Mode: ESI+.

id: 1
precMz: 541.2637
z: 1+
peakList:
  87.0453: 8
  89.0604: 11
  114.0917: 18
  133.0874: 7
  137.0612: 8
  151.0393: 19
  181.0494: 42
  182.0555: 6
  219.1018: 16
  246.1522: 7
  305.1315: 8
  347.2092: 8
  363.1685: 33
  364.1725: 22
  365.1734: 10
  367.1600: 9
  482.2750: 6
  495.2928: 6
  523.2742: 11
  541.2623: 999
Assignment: Fragments with one fitting formula: 114.0917 C6H12NO+, 89.0604 C4H9O2+. Often a marker: 89.0604 (polyethylene glycol unit); isomers are possible. Observed at 142 s.

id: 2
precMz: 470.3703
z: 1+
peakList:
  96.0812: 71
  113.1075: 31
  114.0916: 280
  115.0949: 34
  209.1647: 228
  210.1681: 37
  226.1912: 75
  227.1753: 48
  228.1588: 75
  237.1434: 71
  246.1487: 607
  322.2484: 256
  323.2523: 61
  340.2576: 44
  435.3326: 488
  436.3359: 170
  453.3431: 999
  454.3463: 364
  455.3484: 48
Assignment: Tentatively O=C1CCCCCNC(=O)CCCCCNC(=O)CCCCCNC(=O)CCCCCN1 (C24H44N4O4, [M+NH4]+). Observed at 141 s.
Candidates for C24H44N4O4 [M+NH4]+, with the chance of each: 0.59 O=C1CCCCCNC(=O)CCCCCNC(=O)CCCCCNC(=O)CCCCCN1 | 0.41 none of these
Peaks: 453.3431 C24H45N4O4+ | 435.3326 C24H43N4O3+ | 322.2484 C18H32N3O2+ | 246.1487 C15H20NO2+ | 227.1753 C12H23N2O2+ | 226.1912 C12H24N3O+ | 209.1647 C12H21N2O+ | 114.0916 C6H12NO+ | 96.0812 C6H10N+

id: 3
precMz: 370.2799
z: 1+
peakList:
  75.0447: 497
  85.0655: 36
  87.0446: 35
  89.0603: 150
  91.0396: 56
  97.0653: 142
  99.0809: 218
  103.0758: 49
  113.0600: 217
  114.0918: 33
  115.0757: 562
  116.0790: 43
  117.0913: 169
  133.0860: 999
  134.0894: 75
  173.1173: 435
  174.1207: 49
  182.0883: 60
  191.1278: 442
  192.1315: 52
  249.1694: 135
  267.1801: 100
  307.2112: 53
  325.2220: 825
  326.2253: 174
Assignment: Ion C17H40NO7+, likely [M+NH4]+ of C17H36O7; structure open. Observed at 146 s.
Peaks: 325.2220 C15H33O7+ | 307.2112 C15H31O6+ | 267.1801 C12H27O6+ | 191.1278 C9H19O4+ | 173.1173 C9H17O3+ | 117.0913 C6H13O2+ | 115.0757 C6H11O2+ | 113.0600 C6H9O2+ | 103.0758 C5H11O2+ | 99.0809 C6H11O+ | 97.0653 C6H9O+ | 91.0396 C3H7O3+ | 89.0603 C4H9O2+ | 75.0447 C3H7O2+

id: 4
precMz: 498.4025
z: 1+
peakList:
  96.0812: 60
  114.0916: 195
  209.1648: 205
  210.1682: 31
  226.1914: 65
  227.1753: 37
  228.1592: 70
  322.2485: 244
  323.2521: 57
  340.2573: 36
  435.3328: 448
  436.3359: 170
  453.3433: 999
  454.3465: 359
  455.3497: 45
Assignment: Fragments with one fitting formula: 114.0916 C6H12NO+, 96.0812 C6H10N+. Observed at 142 s.

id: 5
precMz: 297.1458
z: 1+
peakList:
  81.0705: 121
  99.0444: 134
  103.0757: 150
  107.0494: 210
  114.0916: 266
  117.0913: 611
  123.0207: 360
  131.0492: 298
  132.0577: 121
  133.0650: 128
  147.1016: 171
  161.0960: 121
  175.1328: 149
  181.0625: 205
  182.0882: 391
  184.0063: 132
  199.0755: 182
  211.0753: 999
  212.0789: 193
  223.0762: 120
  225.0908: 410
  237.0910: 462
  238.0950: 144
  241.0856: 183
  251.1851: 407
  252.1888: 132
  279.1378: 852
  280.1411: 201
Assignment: Fragments with one fitting formula: 147.1016 C7H15O3+, 117.0913 C6H13O2+, 114.0916 C6H12NO+, 107.0494 C7H7O+, 103.0757 C5H11O2+, 99.0444 C5H7O2+, 81.0705 C6H9+. Observed at 144 s.

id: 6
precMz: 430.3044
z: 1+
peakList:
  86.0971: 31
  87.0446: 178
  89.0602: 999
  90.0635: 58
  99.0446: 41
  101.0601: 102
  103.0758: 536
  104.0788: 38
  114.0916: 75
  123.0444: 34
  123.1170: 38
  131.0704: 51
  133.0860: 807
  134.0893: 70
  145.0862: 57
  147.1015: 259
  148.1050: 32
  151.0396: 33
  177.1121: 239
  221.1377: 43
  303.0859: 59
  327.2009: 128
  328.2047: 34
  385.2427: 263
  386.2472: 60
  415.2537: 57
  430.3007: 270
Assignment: Best ion formula, uncertain: C20H40N5O5+. The call may need more than this one scan. Observed at 139 s.
Peaks: 430.3007 C20H40N5O5+ precursor | 147.1015 C7H15O3+ | 145.0862 C7H13O3+ | 131.0704 C6H11O3+ | 114.0916 C6H12NO+ | 103.0758 C5H11O2+ | 101.0601 C5H9O2+ | 99.0446 C5H7O2+ | 87.0446 C4H7O2+

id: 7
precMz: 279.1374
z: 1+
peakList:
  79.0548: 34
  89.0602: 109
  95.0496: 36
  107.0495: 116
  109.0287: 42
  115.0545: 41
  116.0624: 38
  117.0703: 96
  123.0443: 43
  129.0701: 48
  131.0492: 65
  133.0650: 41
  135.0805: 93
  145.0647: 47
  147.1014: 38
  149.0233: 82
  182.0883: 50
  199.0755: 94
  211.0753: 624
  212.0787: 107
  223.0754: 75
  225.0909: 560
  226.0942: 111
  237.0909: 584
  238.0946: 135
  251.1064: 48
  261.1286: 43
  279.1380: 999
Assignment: [M+H]+ of C19H18O2; a weak lead is Oc1ccc2cc1Oc1ccc(cc1)CCC=CC=CC2 or something close to it. Observed at 143 s.
Candidates for C19H18O2 [M+H]+, with the chance of each: 0.41 Oc1ccc2cc1Oc1ccc(cc1)CCC=CC=CC2 | 0.03 Oc1ccc2cc1-c1cc(ccc1O)CCC=CC=CC2 | 0.56 none of these
Peaks: 279.1380 C19H19O2+ precursor | 261.1286 C19H17O+ | 251.1064 C17H15O2+ | 237.0909 C16H13O2+ | 225.0909 C15H13O2+ | 223.0754 C15H11O2+ | 211.0753 C14H11O2+ | 199.0755 C13H11O2+ | 145.0647 C10H9O+ | 135.0805 C9H11O+ | 133.0650 C9H9O+ | 131.0492 C9H7O+ | 129.0701 C10H9+ | 123.0443 C7H7O2+ | 117.0703 C9H9+ | 115.0545 C9H7+ | 109.0287 C6H5O2+ | 107.0495 C7H7O+ | 95.0496 C6H7O+ | 79.0548 C6H7+

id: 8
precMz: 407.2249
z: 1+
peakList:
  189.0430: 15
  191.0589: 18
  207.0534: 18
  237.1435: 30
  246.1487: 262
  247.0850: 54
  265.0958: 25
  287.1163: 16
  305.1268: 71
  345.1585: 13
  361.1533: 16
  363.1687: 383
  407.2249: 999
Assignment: Composition C17H36NaO9+; not identified further. This ion alone may not settle the call. Observed at 140 s.

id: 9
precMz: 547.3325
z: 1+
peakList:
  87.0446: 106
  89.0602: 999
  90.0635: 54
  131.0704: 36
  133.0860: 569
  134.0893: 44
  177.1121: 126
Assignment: Likely dodecaethylene glycol, OCCOCCOCCOCCOCCOCCOCCOCCOCCOCCOCCOCCO (C24H50O13, [M+H]+). Class: Organooxygen compounds. Observed at 145 s.
Candidates for C24H50O13 [M+H]+, with the chance of each: 0.84 dodecaethylene glycol, OCCOCCOCCOCCOCCOCCOCCOCCOCCOCCOCCOCCO | 0.16 none of these
Peaks: 177.1121 C8H17O4+ (piece *CCOCCOCCOCCO) | 89.0602 C4H9O2+ (piece *CCOCCO) | 87.0446 C4H7O2+

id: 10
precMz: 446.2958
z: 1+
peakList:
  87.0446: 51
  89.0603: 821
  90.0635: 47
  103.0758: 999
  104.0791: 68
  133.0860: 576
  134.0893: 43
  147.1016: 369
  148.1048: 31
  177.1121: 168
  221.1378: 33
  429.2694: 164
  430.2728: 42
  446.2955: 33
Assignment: Likely nonaethylene glycol monomethyl ether, COCCOCCOCCOCCOCCOCCOCCOCCOCCO (C19H40O10, [M+NH4]+). Class: Organooxygen compounds. Observed at 145 s.
Candidates for C19H40O10 [M+NH4]+, with the chance of each: 0.73 nonaethylene glycol monomethyl ether, COCCOCCOCCOCCOCCOCCOCCOCCOCCO | 0.27 none of these
Peaks: 446.2955 C19H44NO10+ precursor | 429.2694 C19H41O10+ | 177.1121 C8H17O4+ | 147.1016 C7H15O3+ (piece *CCOCCOCCOC) | 103.0758 C5H11O2+ (piece *CCOCCOC) | 89.0603 C4H9O2+ | 87.0446 C4H7O2+

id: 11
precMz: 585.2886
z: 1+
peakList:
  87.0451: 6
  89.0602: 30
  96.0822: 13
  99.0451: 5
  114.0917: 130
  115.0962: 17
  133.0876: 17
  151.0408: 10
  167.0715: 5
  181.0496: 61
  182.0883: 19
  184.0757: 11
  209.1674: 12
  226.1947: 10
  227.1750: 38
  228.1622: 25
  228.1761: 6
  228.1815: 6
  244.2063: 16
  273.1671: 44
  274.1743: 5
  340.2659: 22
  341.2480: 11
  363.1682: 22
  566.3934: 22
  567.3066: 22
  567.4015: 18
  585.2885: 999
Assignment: Best ion formula, uncertain: C24H50KO13+. This scan alone may not settle the call. Observed at 146 s.

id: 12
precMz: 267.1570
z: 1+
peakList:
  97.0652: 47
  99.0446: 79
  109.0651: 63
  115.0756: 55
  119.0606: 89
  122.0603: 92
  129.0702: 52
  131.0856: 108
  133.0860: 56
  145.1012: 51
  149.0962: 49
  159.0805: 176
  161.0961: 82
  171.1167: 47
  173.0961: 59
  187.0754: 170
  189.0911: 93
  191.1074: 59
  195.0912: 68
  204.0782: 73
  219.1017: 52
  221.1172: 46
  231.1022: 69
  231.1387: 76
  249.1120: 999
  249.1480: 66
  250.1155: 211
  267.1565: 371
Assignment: Fragments with one fitting formula: 119.0606 C7H7N2+, 115.0756 C6H11O2+, 99.0446 C5H7O2+. Observed at 139 s.

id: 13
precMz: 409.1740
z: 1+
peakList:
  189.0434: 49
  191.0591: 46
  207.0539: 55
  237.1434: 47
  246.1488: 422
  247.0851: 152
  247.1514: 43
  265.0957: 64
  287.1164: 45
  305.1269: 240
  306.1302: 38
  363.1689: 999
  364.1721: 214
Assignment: Precursor loses CH2O2 to 363.1689. Observed at 144 s.

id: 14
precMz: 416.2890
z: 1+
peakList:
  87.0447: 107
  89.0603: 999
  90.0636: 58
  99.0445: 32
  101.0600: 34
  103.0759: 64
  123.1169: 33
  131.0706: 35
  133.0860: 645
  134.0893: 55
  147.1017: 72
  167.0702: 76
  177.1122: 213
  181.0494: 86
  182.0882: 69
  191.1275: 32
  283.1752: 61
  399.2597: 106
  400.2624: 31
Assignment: Fragments with one fitting formula: 147.1017 C7H15O3+, 103.0759 C5H11O2+, 89.0603 C4H9O2+, 87.0447 C4H7O2+. Often a marker: 89.0603 (polyethylene glycol unit); isomers are possible. Observed at 146 s.

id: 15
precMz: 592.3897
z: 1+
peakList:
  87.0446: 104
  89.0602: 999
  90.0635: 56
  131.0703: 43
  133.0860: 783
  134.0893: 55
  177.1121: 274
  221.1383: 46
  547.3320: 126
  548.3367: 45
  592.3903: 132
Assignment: Ion C26H58NO13+, likely [M+NH4]+ of C26H54O13; structure open. Class: Organooxygen compounds. Observed at 146 s.
Candidates for C26H54O13 [M+NH4]+, with the chance of each: 0.43 CCOCCOCCOCCOCCOCCOCCOCCOCCOCCOCCOCCOCCO | 0.05 OCCOCCOCCOCCOCCOCCCCOCCOCCOCCOCCOCCOCCO | 0.52 none of these
Peaks: 592.3903 C26H58NO13+ precursor | 547.3320 C24H51O13+ | 221.1383 C10H21O5+ | 177.1121 C8H17O4+ | 131.0703 C6H11O3+ | 89.0602 C4H9O2+ | 87.0446 C4H7O2+

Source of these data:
Listed for the study as a whole: Homo sapiens, environmental samples
Mass spectrometer: Orbitrap (Q-Exactive)
Preparation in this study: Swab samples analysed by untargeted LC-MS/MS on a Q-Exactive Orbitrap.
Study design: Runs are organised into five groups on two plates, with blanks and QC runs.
Sample: material: swab
